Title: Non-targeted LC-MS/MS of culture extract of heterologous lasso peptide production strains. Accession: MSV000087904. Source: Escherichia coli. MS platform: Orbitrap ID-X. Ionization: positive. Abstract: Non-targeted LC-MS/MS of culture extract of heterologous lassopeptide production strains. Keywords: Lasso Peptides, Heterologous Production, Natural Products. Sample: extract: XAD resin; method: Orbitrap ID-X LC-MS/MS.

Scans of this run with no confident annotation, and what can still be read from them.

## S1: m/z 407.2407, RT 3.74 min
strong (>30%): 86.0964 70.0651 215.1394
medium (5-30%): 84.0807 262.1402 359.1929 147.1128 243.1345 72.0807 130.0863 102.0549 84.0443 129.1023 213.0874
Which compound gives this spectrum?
Candidate ion formulas, none certain: C18H35N2O8+, score 0.12. Fragments with one fitting formula: 147.1128 C6H15N2O2+, 130.0863 C6H12NO2+, 129.1023 C6H13N2O+, 102.0549 C4H8NO2+, 86.0964 C5H12N+, 84.0807 C5H10N+, 84.0443 C4H6NO+, 72.0807 C4H10N+, 70.0651 C4H8N+. Possible markers: 86.0964 (leucine or isoleucine immonium), 84.0807 (lysine or pipecolate immonium), 70.0651 (proline immonium).

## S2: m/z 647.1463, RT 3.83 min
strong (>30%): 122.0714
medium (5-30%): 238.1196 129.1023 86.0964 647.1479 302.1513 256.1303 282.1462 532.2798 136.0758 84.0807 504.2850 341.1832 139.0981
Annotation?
Candidate ion formulas, none certain: C21H28N8O14P+, score 0.32. Fragments with one fitting formula: 139.0981 C6H11N4+, 136.0758 C8H10NO+, 129.1023 C6H13N2O+, 122.0714 C6H8N3+, 86.0964 C5H12N+, 84.0807 C5H10N+.

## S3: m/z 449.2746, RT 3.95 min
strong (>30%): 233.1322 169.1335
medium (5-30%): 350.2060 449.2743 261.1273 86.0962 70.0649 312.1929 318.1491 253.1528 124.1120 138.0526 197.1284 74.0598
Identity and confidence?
C21H38N4NaO5+; most likely C21H38N4O5 as [M+Na]+. No structure assigned. Estimated probability 0.84.
Peak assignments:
  m/z 449.2743 precursor
  m/z 350.2060 C16H29N3NaO4+ loss of C5H9NO
  m/z 253.1528 C11H22N2NaO3+
  m/z 233.1322 C18H17+
  m/z 197.1284 C10H17N2O2+
  m/z 169.1335 C9H17N2O+
  m/z 138.0526 C5H9NNaO2+
  m/z 124.1120 C8H14N+
  m/z 86.0962 C5H12N+
  m/z 74.0598 C3H8NO+
  m/z 70.0649 C4H8N+

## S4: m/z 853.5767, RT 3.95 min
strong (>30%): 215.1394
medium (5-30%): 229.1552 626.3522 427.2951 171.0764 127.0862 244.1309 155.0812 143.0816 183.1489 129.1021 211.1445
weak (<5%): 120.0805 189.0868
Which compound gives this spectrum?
C42H77N8O10+; most likely C21H38N4O5 as [2M+H]+. No structure assigned. Another ion of the same compound would help confirm this. Estimated probability 0.74.
Peak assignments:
  m/z 626.3522 C28H48N7O9+
  m/z 427.2951 C26H39N2O3+
  m/z 244.1309 C11H14N7+
  m/z 229.1552 C11H21N2O3+
  m/z 215.1394 C10H19N2O3+
  m/z 211.1445 C11H19N2O2+
  m/z 189.0868 C7H13N2O4+
  m/z 183.1489 C10H19N2O+
  m/z 171.0764 C7H11N2O3+
  m/z 155.0812 C7H11N2O2+
  m/z 143.0816 C6H11N2O2+
  m/z 129.1021 C6H13N2O+
  m/z 127.0862 C6H11N2O+
  m/z 120.0805 C8H10N+

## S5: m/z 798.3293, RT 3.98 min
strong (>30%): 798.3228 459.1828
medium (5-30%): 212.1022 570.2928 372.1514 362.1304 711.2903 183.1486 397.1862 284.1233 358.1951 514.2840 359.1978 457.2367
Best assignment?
No annotation.

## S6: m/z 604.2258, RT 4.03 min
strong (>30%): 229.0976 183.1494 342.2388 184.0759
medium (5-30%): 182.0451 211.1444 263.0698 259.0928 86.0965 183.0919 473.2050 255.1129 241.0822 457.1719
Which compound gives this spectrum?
Fragments with one fitting formula: 86.0965 C5H12N+.

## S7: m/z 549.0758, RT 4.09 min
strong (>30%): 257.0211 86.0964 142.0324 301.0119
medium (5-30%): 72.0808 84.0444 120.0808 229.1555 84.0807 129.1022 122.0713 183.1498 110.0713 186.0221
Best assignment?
Fragments with one fitting formula: 129.1022 C6H13N2O+, 122.0713 C6H8N3+, 120.0808 C8H10N+, 110.0713 C5H8N3+, 86.0964 C5H12N+, 84.0807 C5H10N+, 84.0444 C4H6NO+, 72.0808 C4H10N+. Possible markers: 86.0964 (leucine or isoleucine immonium), 84.0444 (glutamate or glutamine fragment).

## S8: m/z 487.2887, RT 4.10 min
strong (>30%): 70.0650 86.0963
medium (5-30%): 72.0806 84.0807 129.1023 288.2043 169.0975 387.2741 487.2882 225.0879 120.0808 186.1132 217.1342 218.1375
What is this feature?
Candidate ion formulas, none certain: C21H39N6O7+, score 0.10. Fragments with one fitting formula: 169.0975 C8H13N2O2+, 129.1023 C6H13N2O+, 120.0808 C8H10N+, 86.0963 C5H12N+, 84.0807 C5H10N+, 72.0806 C4H10N+, 70.0650 C4H8N+. Possible markers: 86.0963 (leucine or isoleucine immonium), 84.0807 (lysine or pipecolate immonium), 70.0650 (proline immonium).

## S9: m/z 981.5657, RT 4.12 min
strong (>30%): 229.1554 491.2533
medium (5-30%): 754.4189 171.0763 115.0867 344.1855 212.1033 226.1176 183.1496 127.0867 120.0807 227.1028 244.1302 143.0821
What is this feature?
Tentative composition C50H77N8O12+. Another ion of the same compound would help confirm this. Estimated probability 0.61.
Peak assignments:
  m/z 344.1855 C20H26NO4+
  m/z 229.1554 C11H21N2O3+
  m/z 227.1028 C10H15N2O4+
  m/z 226.1176 C8H14N6O2+•
  m/z 212.1033 C9H14N3O3+
  m/z 183.1496 C10H19N2O+
  m/z 171.0763 C7H11N2O3+
  m/z 143.0821 C6H11N2O2+
  m/z 127.0867 C6H11N2O+
  m/z 120.0807 C8H10N+
  m/z 115.0867 C5H11N2O+

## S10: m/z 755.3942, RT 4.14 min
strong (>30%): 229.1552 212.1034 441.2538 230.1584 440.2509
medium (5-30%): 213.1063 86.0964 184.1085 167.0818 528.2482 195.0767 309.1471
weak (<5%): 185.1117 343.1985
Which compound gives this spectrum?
C33H55N8O12+; most likely C33H54N8O12 as [M+H]+. No structure assigned. Estimated probability 0.88.
Peak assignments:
  m/z 229.1552 C11H21N2O3+
  m/z 212.1034 C9H14N3O3+
  m/z 195.0767 C9H11N2O3+
  m/z 184.1085 C8H14N3O2+
  m/z 167.0818 C8H11N2O2+
  m/z 86.0964 C5H12N+

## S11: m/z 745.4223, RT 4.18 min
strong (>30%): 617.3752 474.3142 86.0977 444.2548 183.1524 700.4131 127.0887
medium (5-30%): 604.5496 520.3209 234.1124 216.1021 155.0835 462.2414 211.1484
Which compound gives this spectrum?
C34H58N8NaO9+; most likely C34H58N8O9 as [M+Na]+. No structure assigned. Another ion of the same compound would help confirm this. Estimated probability 0.88.
Peak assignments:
  m/z 462.2414 C18H37N3NaO9+
  m/z 444.2548 C16H35N7NaO6+
  m/z 234.1124 C13H16NO3+
  m/z 216.1021 C13H14NO2+
  m/z 211.1484 C16H19+

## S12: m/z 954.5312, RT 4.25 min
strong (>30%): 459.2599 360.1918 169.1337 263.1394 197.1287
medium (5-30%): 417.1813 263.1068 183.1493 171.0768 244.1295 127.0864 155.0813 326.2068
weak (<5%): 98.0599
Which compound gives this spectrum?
Fragments with one fitting formula: 171.0768 C7H11N2O3+, 169.1337 C9H17N2O+, 155.0813 C7H11N2O2+, 127.0864 C6H11N2O+.

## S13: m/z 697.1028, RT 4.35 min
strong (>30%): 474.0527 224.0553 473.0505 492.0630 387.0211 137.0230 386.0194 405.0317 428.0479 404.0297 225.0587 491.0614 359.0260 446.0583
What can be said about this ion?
Unassigned.

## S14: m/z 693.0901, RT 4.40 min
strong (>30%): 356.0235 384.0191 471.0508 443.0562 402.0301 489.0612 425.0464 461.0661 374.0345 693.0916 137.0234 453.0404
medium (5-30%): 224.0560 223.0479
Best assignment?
Unassigned.

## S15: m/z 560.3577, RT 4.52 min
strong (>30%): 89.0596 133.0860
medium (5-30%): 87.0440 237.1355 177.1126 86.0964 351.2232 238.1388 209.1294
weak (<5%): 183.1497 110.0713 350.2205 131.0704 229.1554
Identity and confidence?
Tentative composition C28H46N7O5+. A better scan would help confirm this. Estimated probability 0.68.
Peak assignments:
  m/z 237.1355 C11H17N4O2+
  m/z 209.1294 C11H17N2O2+
  m/z 183.1497 C10H19N2O+
  m/z 131.0704 C6H11O3+
  m/z 110.0713 C5H8N3+
  m/z 87.0440 C4H7O2+
  m/z 86.0964 C5H12N+

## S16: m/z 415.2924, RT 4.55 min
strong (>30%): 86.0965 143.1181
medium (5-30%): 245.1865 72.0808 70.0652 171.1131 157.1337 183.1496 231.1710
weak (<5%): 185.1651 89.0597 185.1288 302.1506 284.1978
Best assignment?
Tentatively CC(C)CC(NC(=O)C(CC(C)C)NC(=O)C(NC(=O)C(C)N)C(C)C)C(=O)O or a related isomer (C20H38N4O5, [M+H]+). Likely class: Polypeptides. Estimated probability 0.51.
Peak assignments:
  m/z 245.1865 C12H25N2O3+
  m/z 231.1710 C11H23N2O3+
  m/z 185.1651 C10H21N2O+
  m/z 185.1288 C9H17N2O2+
  m/z 183.1496 C10H19N2O+
  m/z 171.1131 C8H15N2O2+
  m/z 157.1337 C8H17N2O+
  m/z 143.1181 C7H15N2O+
  m/z 86.0965 C5H12N+
  m/z 72.0808 C4H10N+
  m/z 70.0652 C4H8N+

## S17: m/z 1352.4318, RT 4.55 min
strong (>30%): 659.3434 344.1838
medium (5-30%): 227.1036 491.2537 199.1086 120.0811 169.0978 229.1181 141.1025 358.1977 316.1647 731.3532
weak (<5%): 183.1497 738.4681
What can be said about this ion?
Fragments with one fitting formula: 169.0978 C8H13N2O2+, 141.1025 C7H13N2O+, 120.0811 C8H10N+.

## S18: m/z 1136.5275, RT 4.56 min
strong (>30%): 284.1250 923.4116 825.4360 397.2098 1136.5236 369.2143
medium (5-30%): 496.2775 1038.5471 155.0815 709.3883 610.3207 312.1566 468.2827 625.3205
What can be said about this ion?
Precursor loses H3PO4 to 1038.5471. Fragments with one fitting formula: 155.0815 C7H11N2O2+.

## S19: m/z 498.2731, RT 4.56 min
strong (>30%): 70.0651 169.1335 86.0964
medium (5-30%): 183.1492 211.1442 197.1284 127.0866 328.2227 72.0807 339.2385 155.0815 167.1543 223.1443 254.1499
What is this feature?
Tentative composition C26H36N5O5+. Another ion of the same compound would help confirm this. Estimated probability 0.67.
Peak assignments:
  m/z 339.2385 C17H31N4O3+
  m/z 328.2227 C16H30N3O4+
  m/z 254.1499 C12H20N3O3+
  m/z 223.1443 C12H19N2O2+
  m/z 211.1442 C11H19N2O2+
  m/z 197.1284 C10H17N2O2+
  m/z 183.1492 C10H19N2O+
  m/z 169.1335 C9H17N2O+
  m/z 167.1543 C10H19N2+
  m/z 155.0815 C7H11N2O2+
  m/z 127.0866 C6H11N2O+
  m/z 86.0964 C5H12N+
  m/z 72.0807 C4H10N+
  m/z 70.0651 C4H8N+

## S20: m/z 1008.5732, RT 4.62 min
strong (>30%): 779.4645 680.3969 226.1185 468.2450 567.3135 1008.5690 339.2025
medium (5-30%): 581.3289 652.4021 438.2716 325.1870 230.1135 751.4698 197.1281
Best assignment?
Tentatively CCC(C)C(NC(=O)C(CCC(=O)O)NC(=O)C(CC(C)C)NC(=O)C(CCC(N)=O)NC(=O)C1CCCN1C(=O)C(N)C(C)C)C(=O)NC(C(=O)N1CCCC1C(=O)NC(CC(N)=O)C(=O)O)C(C)C or a related isomer (C46H77N11O14, [M+H]+). Likely class: Peptidomimetics. Estimated probability 0.51.
Peak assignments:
  m/z 1008.5690 precursor
  m/z 230.1135 C9H16N3O4+
  m/z 226.1185 C10H16N3O3+
  m/z 197.1281 C10H17N2O2+
Structure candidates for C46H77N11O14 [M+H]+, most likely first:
  CCC(C)C(NC(=O)C(CCC(=O)O)NC(=O)C(CC(C)C)NC(=O)C(CCC(N)=O)NC(=O)C1CCCN1C(=O)C(N)C(C)C)C(=O)NC(C(=O)N1CCCC1C(=O)NC(CC(N)=O)C(=O)O)C(C)C 18%
  something else 82%

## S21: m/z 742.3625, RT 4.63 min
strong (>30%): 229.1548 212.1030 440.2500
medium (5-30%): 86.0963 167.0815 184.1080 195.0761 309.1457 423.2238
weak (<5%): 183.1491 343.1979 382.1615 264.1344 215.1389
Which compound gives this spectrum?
Fragments with one fitting formula: 167.0815 C8H11N2O2+, 86.0963 C5H12N+.

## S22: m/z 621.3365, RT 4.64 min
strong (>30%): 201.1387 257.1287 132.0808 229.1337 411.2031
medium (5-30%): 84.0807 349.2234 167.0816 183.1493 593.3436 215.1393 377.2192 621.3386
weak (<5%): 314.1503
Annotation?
Fragments with one fitting formula: 167.0816 C8H11N2O2+, 132.0808 C9H10N+, 84.0807 C5H10N+. Possible markers: 84.0807 (lysine or pipecolate immonium).

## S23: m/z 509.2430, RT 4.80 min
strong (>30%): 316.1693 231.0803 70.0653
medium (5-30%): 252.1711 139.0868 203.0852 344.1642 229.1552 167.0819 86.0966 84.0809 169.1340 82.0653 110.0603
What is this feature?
Fragments with one fitting formula: 169.1340 C9H17N2O+, 167.0819 C8H11N2O2+, 139.0868 C7H11N2O+, 110.0603 C6H8NO+, 86.0966 C5H12N+, 84.0809 C5H10N+, 82.0653 C5H8N+, 70.0653 C4H8N+. Possible markers: 70.0653 (proline immonium).

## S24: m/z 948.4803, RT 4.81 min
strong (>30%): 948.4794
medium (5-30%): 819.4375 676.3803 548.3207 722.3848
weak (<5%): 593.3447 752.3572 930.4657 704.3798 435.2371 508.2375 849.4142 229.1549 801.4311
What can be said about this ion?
C45H67N9NaO12+; most likely C45H67N9O12 as [M+Na]+. No structure assigned. Another ion of the same compound would help confirm this. Estimated probability 0.75.
Peak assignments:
  m/z 948.4794 precursor
  m/z 819.4375 C40H60N8NaO9+
  m/z 229.1549 C11H21N2O3+

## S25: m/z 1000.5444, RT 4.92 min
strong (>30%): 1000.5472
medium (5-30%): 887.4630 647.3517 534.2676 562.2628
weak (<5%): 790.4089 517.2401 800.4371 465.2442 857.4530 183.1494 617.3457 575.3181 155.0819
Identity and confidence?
C45H75N11NaO13+; most likely C45H75N11O13 as [M+Na]+. No structure assigned. Another ion of the same compound would help confirm this. Estimated probability 0.72.
Peak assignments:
  m/z 1000.5472 precursor
  m/z 183.1494 C10H19N2O+
  m/z 155.0819 C7H11N2O2+

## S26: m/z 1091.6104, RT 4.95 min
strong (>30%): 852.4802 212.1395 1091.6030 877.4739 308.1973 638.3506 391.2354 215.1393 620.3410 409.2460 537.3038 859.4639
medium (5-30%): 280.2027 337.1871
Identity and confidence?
No annotation.

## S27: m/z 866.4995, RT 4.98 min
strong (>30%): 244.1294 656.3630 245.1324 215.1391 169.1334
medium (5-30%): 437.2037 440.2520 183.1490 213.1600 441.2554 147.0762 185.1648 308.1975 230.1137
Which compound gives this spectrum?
Fragments with one fitting formula: 169.1334 C9H17N2O+, 147.0762 C5H11N2O3+.

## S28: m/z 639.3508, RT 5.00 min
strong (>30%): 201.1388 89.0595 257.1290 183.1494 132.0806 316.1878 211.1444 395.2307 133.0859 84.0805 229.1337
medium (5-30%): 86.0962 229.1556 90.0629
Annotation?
C33H47N6O7+; most likely C33H46N6O7 as [M+H]+. No structure assigned. A better scan would help confirm this. Estimated probability 0.82.
Peak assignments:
  m/z 316.1878 C14H26N3O5+
  m/z 257.1290 C15H17N2O2+
  m/z 229.1556 C11H21N2O3+
  m/z 229.1337 C14H17N2O+
  m/z 211.1444 C11H19N2O2+
  m/z 201.1388 C13H17N2+
  m/z 183.1494 C10H19N2O+
  m/z 132.0806 C9H10N+
  m/z 86.0962 C5H12N+
  m/z 84.0805 C5H10N+

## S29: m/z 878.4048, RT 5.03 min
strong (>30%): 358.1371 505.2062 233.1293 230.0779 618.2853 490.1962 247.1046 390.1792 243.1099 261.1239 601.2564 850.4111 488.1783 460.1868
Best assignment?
Precursor loses CO to 850.4111.
